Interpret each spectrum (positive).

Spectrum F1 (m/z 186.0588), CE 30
93.0576 1.3 <C6H7N+•>, 106.0655 5.9 <C7H8N+ loss of CH4O2S>, 168.0479 2.2 <C8H10NOS+ loss of H2O>, 186.0588 100.0 <C8H12NO2S+ precursor>
Result: Best ion formula, uncertain: C8H12NO2S+. This spectrum alone may not be enough to confirm it. Observed at 128 s.

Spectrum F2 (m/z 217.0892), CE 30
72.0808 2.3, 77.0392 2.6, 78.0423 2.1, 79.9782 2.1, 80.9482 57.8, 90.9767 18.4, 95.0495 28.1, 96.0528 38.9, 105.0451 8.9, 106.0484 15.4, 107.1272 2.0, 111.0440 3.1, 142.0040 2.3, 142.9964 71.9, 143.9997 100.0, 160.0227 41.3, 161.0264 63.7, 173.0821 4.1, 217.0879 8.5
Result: Precursor loses C4H8 to 161.0264. By mass alone: 95.0495 C6H7O+. Observed at 128 s.

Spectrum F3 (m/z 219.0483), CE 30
77.0388 3.1, 82.9451 23.9, 89.0598 3.9, 90.9770 3.7, 95.0495 63.6 <C6H7O+ loss of C6H4OS>, 105.0452 21.6, 141.0011 94.3 <C6H5O2S+ from *S(=O)(=O)c1ccccc1>, 199.8434 2.7, 201.1131 1.9, 219.0484 100.0 <C12H11O2S+ precursor>
Result: Likely Diphenylsulfone, O=S(=O)(c1ccccc1)c1ccccc1 (C12H10O2S, [M+H]+). Likely class: Benzene and substituted derivatives. Observed at 129 s.
Chance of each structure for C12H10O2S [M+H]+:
Diphenylsulfone, O=S(=O)(c1ccccc1)c1ccccc1, p=88%
something else, p=12%

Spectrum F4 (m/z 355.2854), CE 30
80.9482 15.6, 81.0701 36.2 <C6H9+>, 82.9451 15.1, 83.0855 19.5 <C6H11+>, 95.0856 70.7 <C7H11+>, 97.1017 16.2 <C7H13+>, 109.1013 21.8 <C8H13+>, 121.1014 20.5 <C9H13+>, 245.2270 71.8 <C18H29+ loss of C3H10O4>, 256.1892 15.1, 263.2379 63.8 <C18H31O+ loss of C3H8O3>, 291.3483 15.7, 320.0809 20.1, 337.2746 100.0 <C21H37O3+ loss of H2O>
Result: Ion C21H39O4+, likely [M+H]+ of C21H38O4; structure open. Observed at 129 s.

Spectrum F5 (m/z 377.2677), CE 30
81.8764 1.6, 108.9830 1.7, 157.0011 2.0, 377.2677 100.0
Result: Composition C21H38NaO4+; not identified further. This ion alone may not settle the call. Observed at 130 s.

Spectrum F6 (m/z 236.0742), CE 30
95.0496 5.8 <C6H7O+ loss of C6H7NOS>, 104.0710 56.0, 141.0010 26.7 <C6H5O2S+ loss of C6H9N>, 171.1214 7.2, 201.7614 7.5, 219.0489 100.0 <C12H11O2S+ loss of NH3>, 236.0730 7.8 <C12H14NO2S+ precursor>
Result: Best ion formula, uncertain: C12H14NO2S+. This ion alone may not settle the call. Observed at 130 s.

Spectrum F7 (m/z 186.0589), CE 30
84.9599 0.7, 93.0578 1.1 <C6H7N+•>, 106.0655 6.2 <C7H8N+ loss of CH4O2S>, 168.0483 2.2 <C8H10NOS+ loss of H2O>, 186.0589 100.0 <C8H12NO2S+ precursor>
Result: Best ion formula, uncertain: C8H12NO2S+. This spectrum alone may not be enough to confirm it. Observed at 130 s.

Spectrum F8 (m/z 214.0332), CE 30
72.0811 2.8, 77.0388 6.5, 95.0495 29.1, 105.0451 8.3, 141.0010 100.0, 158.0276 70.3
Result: No confident match or formula. The spectrum may be mixed. Observed at 130 s.

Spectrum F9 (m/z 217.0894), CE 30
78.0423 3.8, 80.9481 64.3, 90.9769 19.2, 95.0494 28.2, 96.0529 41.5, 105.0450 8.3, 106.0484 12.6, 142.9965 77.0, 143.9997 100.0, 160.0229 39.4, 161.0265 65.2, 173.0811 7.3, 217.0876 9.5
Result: Precursor loses C4H8 to 161.0265. By mass alone: 95.0494 C6H7O+. Observed at 131 s.

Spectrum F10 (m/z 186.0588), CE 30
93.0577 1.1 <C6H7N+•>, 106.0655 5.8 <C7H8N+ loss of CH4O2S>, 168.0482 2.1 <C8H10NOS+ loss of H2O>, 186.0588 100.0 <C8H12NO2S+ precursor>
Result: Best ion formula, uncertain: C8H12NO2S+. This spectrum alone may not be enough to confirm it. Observed at 133 s.

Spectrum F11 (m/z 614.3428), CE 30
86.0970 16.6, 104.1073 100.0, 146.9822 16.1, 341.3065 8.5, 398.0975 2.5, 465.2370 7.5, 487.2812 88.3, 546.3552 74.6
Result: By mass alone: 104.1073 C5H14NO+, 86.0970 C5H12N+. Often a marker: 104.1073 (choline), 86.0970 (leucine or isoleucine immonium); isomers are possible. Observed at 135 s.

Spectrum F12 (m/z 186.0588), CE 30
84.9600 0.6, 93.0576 1.4 <C6H7N+•>, 106.0655 6.7 <C7H8N+ loss of CH4O2S>, 168.0480 1.9 <C8H10NOS+ loss of H2O>, 186.0588 100.0 <C8H12NO2S+ precursor>
Result: Best ion formula, uncertain: C8H12NO2S+. This spectrum alone may not be enough to confirm it. Observed at 136 s.

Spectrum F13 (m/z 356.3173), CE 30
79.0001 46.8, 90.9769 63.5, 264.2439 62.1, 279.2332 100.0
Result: Composition C21H42NO3+; not identified further. Observed at 137 s.

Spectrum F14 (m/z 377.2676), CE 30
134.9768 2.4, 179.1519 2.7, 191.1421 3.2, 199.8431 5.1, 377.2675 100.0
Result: Composition C21H38NaO4+; not identified further. This ion alone may not settle the call. Observed at 138 s.

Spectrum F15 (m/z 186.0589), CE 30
93.0575 1.2 <C6H7N+•>, 106.0655 6.1 <C7H8N+ loss of CH4O2S>, 168.0476 1.8 <C8H10NOS+ loss of H2O>, 186.0588 100.0 <C8H12NO2S+ precursor>
Result: Best ion formula, uncertain: C8H12NO2S+. This spectrum alone may not be enough to confirm it. Observed at 138 s.

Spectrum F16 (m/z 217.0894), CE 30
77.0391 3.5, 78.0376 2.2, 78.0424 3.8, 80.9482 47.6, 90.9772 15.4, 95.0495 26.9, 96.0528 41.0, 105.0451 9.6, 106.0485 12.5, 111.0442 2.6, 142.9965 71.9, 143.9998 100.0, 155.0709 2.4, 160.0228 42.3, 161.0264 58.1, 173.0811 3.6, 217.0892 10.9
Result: Precursor loses C4H8 to 161.0264. By mass alone: 95.0495 C6H7O+. Observed at 138 s.

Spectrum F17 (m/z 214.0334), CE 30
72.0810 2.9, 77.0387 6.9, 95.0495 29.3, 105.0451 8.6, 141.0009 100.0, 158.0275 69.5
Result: No annotation. The spectrum may be mixed. Observed at 139 s.

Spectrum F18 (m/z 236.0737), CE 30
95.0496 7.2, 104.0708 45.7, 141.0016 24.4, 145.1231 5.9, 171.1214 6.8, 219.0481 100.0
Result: By mass alone: 104.0708 C4H10NO2+, 95.0496 C6H7O+. Observed at 140 s.

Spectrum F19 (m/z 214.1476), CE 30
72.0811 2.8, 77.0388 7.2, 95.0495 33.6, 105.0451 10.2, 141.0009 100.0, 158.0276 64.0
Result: No annotation. The spectrum may be mixed. Observed at 140 s.

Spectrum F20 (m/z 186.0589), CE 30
93.0577 1.2 <C6H7N+•>, 106.0654 6.1 <C7H8N+ loss of CH4O2S>, 168.0481 2.5 <C8H10NOS+ loss of H2O>, 186.0587 100.0 <C8H12NO2S+ precursor>
Result: Best ion formula, uncertain: C8H12NO2S+. This spectrum alone may not be enough to confirm it. Observed at 141 s.

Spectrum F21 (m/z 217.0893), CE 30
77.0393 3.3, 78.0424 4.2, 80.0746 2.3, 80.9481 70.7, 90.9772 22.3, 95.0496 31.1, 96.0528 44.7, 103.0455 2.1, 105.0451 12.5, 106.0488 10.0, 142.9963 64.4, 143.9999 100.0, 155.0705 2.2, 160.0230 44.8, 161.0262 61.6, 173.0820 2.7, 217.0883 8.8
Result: Precursor loses C4H8 to 161.0262. By mass alone: 95.0496 C6H7O+. Observed at 141 s.

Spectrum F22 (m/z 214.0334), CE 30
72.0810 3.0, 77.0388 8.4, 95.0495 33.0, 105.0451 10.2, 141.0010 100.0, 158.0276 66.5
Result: Not annotated. The spectrum may be mixed. Observed at 142 s.

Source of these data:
Acquired on: Thermo Q Exactive Plus Orbitrap
Sample: run type: pooled QC; method: CSH, positive mode; material: Jejunum
Dataset: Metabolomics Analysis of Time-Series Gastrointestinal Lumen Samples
